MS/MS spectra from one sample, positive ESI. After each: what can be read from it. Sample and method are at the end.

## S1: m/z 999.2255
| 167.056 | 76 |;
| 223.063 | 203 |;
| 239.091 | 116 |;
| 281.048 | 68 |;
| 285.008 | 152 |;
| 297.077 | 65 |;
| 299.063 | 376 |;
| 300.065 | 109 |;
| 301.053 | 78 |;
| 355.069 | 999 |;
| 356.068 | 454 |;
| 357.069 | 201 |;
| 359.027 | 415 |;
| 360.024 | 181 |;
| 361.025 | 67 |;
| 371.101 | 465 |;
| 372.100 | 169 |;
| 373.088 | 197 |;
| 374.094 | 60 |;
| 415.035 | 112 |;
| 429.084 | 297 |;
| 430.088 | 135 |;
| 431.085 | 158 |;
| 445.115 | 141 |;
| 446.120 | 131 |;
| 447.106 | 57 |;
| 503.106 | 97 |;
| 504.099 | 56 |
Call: Reads as siloxane background ion. Estimated probability 0.95. Retention 13.4 min.

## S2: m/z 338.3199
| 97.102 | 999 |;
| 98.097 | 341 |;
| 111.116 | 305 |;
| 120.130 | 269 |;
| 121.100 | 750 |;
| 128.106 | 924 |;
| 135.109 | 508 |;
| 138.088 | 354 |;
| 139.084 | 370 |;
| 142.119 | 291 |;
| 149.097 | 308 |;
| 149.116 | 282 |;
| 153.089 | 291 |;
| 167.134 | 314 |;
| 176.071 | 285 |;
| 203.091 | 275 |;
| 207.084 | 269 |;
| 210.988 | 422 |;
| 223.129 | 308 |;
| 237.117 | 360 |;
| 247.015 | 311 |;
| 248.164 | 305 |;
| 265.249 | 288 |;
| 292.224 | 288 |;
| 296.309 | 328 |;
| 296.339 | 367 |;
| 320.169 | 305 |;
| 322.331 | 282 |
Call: Mass differences fit C2H2O to 296.309. Small ions: 111.116 C8H15+, 98.097 C6H12N+, 97.102 C7H13+. Retention 19.5 min.

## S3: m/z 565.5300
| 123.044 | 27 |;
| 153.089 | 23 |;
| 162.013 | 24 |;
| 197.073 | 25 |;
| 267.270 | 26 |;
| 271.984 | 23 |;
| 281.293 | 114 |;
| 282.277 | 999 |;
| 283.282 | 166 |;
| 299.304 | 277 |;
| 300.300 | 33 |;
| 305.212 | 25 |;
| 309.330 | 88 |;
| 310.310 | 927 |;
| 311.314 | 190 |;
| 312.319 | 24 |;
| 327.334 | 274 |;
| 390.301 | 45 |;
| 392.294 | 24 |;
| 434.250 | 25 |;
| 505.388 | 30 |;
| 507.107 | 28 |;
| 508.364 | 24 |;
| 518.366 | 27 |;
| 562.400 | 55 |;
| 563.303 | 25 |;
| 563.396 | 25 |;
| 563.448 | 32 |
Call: Candidate ion formulas, none certain: C35H69N2O3+ (score 0.71, explains 65%). Top candidate: [M+H]+ of C35H68N2O3. Under C35H69N2O3+: fragment formulas: 327.334 C20H43N2O+, 310.310 C20H40NO+, 309.330 C20H41N2+, 299.304 C18H39N2O+, 282.277 C18H36NO+, 281.293 C18H37N2+. Retention 11.7 min.

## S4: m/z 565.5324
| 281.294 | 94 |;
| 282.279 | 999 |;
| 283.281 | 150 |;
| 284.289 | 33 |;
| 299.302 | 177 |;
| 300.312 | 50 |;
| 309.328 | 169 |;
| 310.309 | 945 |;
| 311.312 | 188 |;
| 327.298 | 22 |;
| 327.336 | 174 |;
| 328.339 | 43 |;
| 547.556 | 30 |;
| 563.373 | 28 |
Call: Candidate ion formulas, none certain: C35H69N2O3+ (score 0.66, explains 62%). Top candidate: [M+H]+ of C35H68N2O3. Under C35H69N2O3+: fragments: 327.336 C20H43N2O+, 310.309 C20H40NO+, 309.328 C20H41N2+, 282.279 C18H36NO+, 281.294 C18H37N2+. Retention 19.8 min.

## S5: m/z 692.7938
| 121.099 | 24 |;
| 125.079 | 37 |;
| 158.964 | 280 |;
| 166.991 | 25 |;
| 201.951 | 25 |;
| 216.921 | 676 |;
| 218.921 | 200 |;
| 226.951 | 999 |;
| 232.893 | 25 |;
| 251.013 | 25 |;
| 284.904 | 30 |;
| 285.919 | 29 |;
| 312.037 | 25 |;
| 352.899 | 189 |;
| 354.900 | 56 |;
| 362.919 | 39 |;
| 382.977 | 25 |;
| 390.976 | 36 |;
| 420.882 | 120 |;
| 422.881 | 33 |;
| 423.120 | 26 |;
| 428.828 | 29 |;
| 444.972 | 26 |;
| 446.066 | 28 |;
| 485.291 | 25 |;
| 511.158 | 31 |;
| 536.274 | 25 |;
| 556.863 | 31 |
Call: Reads as inorganic or metal-containing ion. Estimated probability 0.80. Retention 20.2 min.

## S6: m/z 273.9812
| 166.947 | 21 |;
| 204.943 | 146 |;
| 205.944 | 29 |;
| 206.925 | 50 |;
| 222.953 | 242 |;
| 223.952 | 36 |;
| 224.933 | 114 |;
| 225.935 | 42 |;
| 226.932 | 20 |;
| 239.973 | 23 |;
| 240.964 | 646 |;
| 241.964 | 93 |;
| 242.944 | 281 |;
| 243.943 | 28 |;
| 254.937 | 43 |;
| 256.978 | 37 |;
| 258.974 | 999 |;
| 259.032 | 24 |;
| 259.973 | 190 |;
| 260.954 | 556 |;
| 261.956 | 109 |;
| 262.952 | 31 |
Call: Reads as inorganic or metal-containing ion. Estimated probability 0.80. Retention 18.0 min.

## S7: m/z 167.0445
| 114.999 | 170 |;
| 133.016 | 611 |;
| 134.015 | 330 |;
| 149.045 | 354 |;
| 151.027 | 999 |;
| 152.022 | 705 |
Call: Candidate ion formulas, none certain: C7H7N2O3+ (score 0.69, explains 62%). Top candidate: [M+H]+ of C7H6N2O3. Retention 18.4 min.

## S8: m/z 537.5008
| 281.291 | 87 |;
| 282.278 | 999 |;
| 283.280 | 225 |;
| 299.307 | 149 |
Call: Candidate ion formulas, none certain: C33H65N2O3+ (score 0.48, explains 52%). Retention 12.2 min.

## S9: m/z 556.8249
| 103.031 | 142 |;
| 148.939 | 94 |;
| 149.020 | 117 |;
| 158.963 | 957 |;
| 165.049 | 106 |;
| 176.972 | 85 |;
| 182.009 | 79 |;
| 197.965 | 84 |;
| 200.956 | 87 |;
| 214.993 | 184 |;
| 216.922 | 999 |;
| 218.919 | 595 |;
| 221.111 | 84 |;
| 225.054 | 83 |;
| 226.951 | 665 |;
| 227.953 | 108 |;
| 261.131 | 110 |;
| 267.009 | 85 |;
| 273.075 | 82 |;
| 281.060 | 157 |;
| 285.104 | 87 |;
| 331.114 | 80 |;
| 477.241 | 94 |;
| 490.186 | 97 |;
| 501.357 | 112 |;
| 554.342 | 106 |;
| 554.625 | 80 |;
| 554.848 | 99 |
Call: Reads as inorganic or metal-containing ion. This scan alone may not settle the call. Estimated probability 0.63. Retention 20.3 min.

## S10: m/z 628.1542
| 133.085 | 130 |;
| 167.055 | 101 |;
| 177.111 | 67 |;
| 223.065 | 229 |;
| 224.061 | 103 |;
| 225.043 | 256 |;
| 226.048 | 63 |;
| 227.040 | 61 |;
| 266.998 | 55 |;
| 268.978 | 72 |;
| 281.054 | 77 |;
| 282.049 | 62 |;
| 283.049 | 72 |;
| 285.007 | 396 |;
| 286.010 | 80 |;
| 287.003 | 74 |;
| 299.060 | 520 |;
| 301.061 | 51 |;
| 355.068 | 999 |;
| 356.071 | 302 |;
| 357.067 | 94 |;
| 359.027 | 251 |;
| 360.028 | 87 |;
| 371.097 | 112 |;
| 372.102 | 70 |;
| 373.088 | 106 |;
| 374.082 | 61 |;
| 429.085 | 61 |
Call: Reads as siloxane background ion. Estimated probability 0.95. Retention 12.4 min.

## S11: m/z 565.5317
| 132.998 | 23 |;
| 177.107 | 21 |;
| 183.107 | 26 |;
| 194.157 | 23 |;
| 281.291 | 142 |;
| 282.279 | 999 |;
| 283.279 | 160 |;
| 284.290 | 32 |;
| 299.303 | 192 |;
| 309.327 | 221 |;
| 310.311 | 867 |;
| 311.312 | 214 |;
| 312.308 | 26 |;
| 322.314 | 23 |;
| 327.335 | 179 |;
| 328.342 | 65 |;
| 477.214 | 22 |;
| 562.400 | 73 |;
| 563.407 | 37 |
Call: Candidate ion formulas, none certain: C35H69N2O3+ (score 0.58, explains 56%). Top candidate: [M+H]+ of C35H68N2O3. Under C35H69N2O3+: fragment formulas: 327.335 C20H43N2O+, 310.311 C20H40NO+, 309.327 C20H41N2+, 299.303 C18H39N2O+, 282.279 C18H36NO+. Retention 11.7 min.

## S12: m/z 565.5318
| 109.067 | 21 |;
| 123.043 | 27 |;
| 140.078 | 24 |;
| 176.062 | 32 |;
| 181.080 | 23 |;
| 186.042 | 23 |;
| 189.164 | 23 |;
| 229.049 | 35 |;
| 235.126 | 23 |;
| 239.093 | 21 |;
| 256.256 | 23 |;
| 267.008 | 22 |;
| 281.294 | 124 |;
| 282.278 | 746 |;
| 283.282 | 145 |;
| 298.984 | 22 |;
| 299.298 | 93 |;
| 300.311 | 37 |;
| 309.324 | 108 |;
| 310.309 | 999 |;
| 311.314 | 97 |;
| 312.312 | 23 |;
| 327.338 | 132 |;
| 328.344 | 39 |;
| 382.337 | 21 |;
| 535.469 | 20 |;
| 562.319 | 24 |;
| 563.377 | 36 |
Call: Candidate ion formulas, none certain: C35H69N2O3+ (score 0.66, explains 74%). Top candidate: [M+H]+ of C35H68N2O3. Under C35H69N2O3+: fragments: 327.338 C20H43N2O+, 310.309 C20H40NO+, 309.324 C20H41N2+, 299.298 C19H39O2+, 282.278 C18H36NO+, 281.294 C18H37N2+. Retention 19.7 min.

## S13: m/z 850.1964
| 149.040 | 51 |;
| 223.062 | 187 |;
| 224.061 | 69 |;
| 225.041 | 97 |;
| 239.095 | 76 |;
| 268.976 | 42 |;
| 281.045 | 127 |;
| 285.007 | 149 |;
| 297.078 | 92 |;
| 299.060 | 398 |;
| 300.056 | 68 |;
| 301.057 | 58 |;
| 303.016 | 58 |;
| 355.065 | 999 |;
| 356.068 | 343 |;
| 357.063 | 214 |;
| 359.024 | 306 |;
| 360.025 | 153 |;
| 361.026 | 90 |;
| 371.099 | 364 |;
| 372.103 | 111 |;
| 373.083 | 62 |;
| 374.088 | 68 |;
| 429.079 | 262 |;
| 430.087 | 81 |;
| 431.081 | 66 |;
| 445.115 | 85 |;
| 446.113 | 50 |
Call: Reads as siloxane background ion. Estimated probability 0.95. Retention 14.1 min.

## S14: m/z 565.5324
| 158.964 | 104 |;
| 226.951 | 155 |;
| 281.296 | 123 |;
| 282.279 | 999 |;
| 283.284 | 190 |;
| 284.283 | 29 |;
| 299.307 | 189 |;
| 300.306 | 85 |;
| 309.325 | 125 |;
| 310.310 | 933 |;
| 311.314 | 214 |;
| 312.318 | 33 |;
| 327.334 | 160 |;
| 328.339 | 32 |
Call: Candidate ion formulas, none certain: C35H69N2O3+ (score 0.64, explains 64%). Top candidate: [M+H]+ of C35H68N2O3. Under C35H69N2O3+: peaks explained: 327.334 C20H43N2O+, 310.310 C20H40NO+, 309.325 C20H41N2+, 299.307 C18H39N2O+, 282.279 C18H36NO+, 281.296 C18H37N2+. Retention 20.4 min.

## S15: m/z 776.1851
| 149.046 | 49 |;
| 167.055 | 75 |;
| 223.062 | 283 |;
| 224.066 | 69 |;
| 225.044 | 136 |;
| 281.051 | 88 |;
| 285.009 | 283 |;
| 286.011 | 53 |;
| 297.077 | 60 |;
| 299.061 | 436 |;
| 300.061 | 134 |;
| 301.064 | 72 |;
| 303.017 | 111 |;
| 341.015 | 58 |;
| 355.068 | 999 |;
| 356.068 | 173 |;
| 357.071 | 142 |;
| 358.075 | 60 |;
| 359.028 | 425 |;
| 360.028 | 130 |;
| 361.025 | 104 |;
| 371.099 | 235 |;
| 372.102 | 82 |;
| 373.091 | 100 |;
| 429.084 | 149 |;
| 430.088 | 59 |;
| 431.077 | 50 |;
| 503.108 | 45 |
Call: Reads as siloxane background ion. Estimated probability 0.95. Retention 12.7 min.

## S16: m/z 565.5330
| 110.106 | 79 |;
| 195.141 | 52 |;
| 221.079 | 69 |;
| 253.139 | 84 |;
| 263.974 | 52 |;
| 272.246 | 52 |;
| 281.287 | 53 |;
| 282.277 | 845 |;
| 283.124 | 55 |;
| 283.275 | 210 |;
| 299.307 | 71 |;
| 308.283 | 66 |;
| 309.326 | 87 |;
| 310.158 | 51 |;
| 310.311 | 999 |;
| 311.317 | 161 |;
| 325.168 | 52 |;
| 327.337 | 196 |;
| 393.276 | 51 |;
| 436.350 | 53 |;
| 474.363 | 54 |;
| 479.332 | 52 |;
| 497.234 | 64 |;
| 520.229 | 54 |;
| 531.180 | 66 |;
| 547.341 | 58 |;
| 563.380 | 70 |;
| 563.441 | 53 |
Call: Candidate ion formulas, none certain: C35H69N2O3+ (score 0.18, explains 64%). Retention 19.3 min.

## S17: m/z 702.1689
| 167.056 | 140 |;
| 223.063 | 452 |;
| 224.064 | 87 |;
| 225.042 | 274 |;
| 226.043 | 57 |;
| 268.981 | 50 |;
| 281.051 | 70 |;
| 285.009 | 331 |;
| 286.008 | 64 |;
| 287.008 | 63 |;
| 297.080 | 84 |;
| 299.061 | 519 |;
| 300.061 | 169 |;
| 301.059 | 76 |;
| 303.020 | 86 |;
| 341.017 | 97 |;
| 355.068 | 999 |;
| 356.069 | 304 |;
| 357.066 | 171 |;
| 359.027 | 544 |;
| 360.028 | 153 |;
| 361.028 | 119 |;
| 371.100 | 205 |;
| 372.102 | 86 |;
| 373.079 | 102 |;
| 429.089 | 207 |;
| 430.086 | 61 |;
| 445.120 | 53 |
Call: Reads as siloxane background ion. Estimated probability 0.95. Retention 12.9 min.

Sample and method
Study organism: Colostethus panamansis
Acquired on: maXis
Sample: setting: dorsal skin; extract: ethyl acetate; medium: R2A broth
Dataset: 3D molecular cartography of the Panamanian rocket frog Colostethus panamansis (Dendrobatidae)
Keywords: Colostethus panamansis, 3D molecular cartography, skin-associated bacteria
